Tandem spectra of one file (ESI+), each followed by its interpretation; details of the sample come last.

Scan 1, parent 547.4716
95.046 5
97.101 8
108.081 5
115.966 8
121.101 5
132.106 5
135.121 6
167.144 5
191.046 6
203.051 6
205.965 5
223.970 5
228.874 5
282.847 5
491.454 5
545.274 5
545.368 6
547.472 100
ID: Composition C33H64NaO4+; not identified further. This ion alone may not settle the call. Elutes at 557 s.

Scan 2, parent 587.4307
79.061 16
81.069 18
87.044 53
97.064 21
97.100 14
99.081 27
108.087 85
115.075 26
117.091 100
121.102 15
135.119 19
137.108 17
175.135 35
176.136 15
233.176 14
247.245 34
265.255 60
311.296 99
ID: Small ions: 137.108 C8H13N2+, 121.102 C9H13+, 99.081 C6H11O+, 87.044 C4H7O2+. Elutes at 558 s.

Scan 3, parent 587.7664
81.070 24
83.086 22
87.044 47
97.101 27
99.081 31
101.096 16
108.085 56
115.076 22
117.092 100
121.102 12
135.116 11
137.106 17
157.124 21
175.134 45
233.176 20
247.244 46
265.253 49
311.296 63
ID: Small ions: 121.102 C9H13+, 97.101 C7H13+, 87.044 C4H7O2+, 83.086 C6H11+, 81.070 C6H9+. Elutes at 559 s.

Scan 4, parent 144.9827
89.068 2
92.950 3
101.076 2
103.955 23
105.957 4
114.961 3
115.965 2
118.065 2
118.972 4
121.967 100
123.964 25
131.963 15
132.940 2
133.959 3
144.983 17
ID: Reads as inorganic or metal-containing ion. (p = 0.80). Elutes at 562 s.

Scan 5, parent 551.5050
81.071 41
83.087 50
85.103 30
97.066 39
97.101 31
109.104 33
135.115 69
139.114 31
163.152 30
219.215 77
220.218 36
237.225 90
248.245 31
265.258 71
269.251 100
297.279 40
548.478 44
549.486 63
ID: Best ion formula, uncertain: C35H67O4+. Some main peaks are unassigned, so the spectrum may be mixed. Elutes at 564 s.

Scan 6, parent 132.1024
79.997 4
86.096 100 C5H12N+
89.002 13
92.903 8
97.010 19
100.013 10
101.010 2
102.957 7
115.963 25
116.970 6
118.966 5
121.963 4
122.967 7
130.000 6
132.104 34 precursor
ID: Tentatively Leucine, CC(C)CC(N)C(=O)O or a related isomer (C6H13NO2, [M+H]+). Likely class: Carboxylic acids and derivatives. A better scan would help confirm this. (p = 0.64). Elutes at 564 s.
Chance of each structure for C6H13NO2 [M+H]+: Leucine, CC(C)CC(N)C(=O)O (64%) | Isoleucine, CCC(C)C(N)C(=O)O (5%) | none of these (31%)

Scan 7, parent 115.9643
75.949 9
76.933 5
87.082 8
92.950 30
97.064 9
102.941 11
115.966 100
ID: Reads as inorganic or metal-containing ion. (p = 0.65). Elutes at 566 s.

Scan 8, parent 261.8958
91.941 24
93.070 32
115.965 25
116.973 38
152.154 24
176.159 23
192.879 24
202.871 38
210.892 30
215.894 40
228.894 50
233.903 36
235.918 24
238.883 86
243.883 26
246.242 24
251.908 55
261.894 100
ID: Reads as inorganic or metal-containing ion. (p = 0.65). Elutes at 567 s.

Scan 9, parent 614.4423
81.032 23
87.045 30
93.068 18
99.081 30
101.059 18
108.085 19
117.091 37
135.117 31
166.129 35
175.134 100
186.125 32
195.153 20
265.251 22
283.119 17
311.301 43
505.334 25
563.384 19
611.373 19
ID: Small ions: 135.117 C10H15+, 99.081 C6H11O+, 87.045 C4H7O2+. Elutes at 569 s.

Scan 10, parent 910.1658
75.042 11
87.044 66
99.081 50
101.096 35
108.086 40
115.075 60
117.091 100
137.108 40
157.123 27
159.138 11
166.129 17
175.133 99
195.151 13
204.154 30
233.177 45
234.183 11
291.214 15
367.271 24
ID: Small ions: 137.108 C8H13N2+, 117.091 C6H13O2+, 87.044 C4H7O2+. Elutes at 570 s.

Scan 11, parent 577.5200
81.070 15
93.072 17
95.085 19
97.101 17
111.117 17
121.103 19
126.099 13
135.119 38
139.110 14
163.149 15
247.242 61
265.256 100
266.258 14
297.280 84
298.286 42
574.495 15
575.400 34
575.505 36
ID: Best ion formula, uncertain: C37H69O4+. A better scan would help confirm this. Elutes at 572 s.

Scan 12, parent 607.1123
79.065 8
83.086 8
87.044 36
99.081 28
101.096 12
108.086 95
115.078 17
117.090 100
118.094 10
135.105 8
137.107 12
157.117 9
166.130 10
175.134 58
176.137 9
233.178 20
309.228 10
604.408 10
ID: Small ions: 87.044 C4H7O2+, 83.086 C6H11+. Elutes at 572 s.

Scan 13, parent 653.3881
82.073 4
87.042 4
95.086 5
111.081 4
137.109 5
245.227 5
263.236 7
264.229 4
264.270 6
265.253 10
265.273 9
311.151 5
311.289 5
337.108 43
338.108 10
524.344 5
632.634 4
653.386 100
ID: Neutral losses: C5H7NO3 to 524.344. Small ions: 111.081 C7H11O+, 95.086 C7H11+. Elutes at 572 s.

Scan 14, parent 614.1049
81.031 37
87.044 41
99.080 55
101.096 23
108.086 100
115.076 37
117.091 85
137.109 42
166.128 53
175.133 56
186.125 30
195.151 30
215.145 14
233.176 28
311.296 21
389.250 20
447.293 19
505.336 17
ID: Small ions: 137.109 C8H13N2+, 115.076 C6H11O2+, 87.044 C4H7O2+. Elutes at 573 s.

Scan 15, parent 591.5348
81.069 44 C6H9+
83.086 37 C6H11+
95.086 41 C7H11+
97.102 24 C7H13+
109.101 31 C8H13+
111.117 20 C8H15+
133.102 18 C10H13+
135.116 22
149.133 23 C11H17+
179.143 16 C12H19O+
179.183 34
245.229 85
246.230 17
263.239 100 C18H31O+
264.243 24
265.258 17
309.283 21
311.298 20
ID: Best ion formula, uncertain: C38H71O4+. A better scan would help confirm this. (p = 0.77). Elutes at 575 s.

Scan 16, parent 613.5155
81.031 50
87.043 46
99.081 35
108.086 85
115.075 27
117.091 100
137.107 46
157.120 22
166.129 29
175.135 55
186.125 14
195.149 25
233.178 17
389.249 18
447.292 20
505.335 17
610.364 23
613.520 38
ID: Best ion formula, uncertain: C38H70NaO4+. This ion alone may not settle the call. Some main peaks are unassigned, so the spectrum may be mixed. Elutes at 578 s.

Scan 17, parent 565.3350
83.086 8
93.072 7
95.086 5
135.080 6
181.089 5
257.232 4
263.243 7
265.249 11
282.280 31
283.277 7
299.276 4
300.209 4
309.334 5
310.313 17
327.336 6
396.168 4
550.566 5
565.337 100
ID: Small ions: 95.086 C7H11+, 83.086 C6H11+. Elutes at 582 s.

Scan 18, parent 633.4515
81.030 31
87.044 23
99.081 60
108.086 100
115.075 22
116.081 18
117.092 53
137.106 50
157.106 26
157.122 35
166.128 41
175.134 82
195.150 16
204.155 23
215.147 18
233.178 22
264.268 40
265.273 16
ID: Small ions: 117.092 C6H13O2+, 99.081 C6H11O+, 87.044 C4H7O2+. Elutes at 583 s.

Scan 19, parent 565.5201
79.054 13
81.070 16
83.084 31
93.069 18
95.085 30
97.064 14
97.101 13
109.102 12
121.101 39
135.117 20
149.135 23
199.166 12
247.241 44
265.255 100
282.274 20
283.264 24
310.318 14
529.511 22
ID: Composition C36H69O4+; not identified further. A better scan would help confirm this. Elutes at 586 s.

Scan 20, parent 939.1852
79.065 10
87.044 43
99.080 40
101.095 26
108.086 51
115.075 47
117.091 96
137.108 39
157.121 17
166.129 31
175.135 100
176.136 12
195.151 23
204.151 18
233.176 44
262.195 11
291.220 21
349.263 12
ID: Small ions: 137.108 C8H13N2+, 87.044 C4H7O2+. Elutes at 586 s.

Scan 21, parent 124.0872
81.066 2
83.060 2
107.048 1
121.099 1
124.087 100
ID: Composition C6H10N3+; not identified further. Elutes at 587 s.

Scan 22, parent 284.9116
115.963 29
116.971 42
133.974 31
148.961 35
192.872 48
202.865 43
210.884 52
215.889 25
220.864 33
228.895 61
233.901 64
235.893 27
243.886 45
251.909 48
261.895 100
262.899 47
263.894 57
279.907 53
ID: Reads as inorganic or metal-containing ion. (p = 0.65). Elutes at 589 s.

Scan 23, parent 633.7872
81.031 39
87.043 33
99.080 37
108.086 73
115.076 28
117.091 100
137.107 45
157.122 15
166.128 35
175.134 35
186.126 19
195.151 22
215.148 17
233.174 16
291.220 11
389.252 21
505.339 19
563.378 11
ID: Small ions: 137.107 C8H13N2+, 115.076 C6H11O2+. Elutes at 590 s.

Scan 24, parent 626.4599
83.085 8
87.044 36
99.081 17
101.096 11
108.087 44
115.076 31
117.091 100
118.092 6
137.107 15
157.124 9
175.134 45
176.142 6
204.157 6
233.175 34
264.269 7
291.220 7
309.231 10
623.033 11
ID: Small ions: 157.124 C9H17O2+, 99.081 C6H11O+, 87.044 C4H7O2+, 83.085 C6H11+. Elutes at 590 s.

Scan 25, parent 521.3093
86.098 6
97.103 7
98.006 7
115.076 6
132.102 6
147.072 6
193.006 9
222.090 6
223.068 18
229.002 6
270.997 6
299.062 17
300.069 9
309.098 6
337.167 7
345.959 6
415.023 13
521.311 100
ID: Small ions: 115.076 C6H11O2+. Elutes at 592 s.

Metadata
Organism or sample type: Homo sapiens
MS platform: maXis
Preparation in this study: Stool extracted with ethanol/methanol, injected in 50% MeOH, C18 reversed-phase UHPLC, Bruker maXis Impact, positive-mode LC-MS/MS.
Sample metadata: material: stool; clinical group: rotavirus vaccine non-responder; extract: ethanol extraction; recent antibiotic use: <1 week
Project: CMI - UVA Fecal Metabolomics 10.11.2018
